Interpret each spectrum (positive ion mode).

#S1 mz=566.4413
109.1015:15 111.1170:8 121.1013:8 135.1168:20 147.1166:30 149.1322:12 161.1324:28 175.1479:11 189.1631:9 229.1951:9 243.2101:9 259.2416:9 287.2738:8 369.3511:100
Small ions: 161.1324 C12H17+, 149.1322 C11H17+, 147.1166 C11H15+, 135.1168 C10H15+, 121.1013 C9H13+, 111.1170 C8H15+, 109.1015 C8H13+. RT 430 s.

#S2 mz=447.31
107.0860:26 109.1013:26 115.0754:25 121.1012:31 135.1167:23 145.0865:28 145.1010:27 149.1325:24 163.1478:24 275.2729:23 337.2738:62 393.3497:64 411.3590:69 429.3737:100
Small ions: 163.1478 C12H19+, 149.1325 C11H17+, 145.1010 C11H13+, 145.0865 C7H13O3+, 135.1167 C10H15+, 121.1012 C9H13+, 115.0754 C6H11O2+, 109.1013 C8H13+, 107.0860 C8H11+. RT 434 s.

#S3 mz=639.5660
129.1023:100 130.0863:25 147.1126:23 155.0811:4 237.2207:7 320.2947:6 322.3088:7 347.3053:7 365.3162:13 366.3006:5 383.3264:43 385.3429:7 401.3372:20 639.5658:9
Small ions: 147.1126 C6H15N2O2+, 130.0863 C6H12NO2+, 129.1023 C6H13N2O+. RT 445 s.

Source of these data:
Listed for the study as a whole: Homo sapiens, Felis catus
Acquired on: qExactive
Method: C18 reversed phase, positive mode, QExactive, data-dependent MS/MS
Extract: 70% methanol swab extract
Dataset: Fermentation Festival Samples GNPS
Accession: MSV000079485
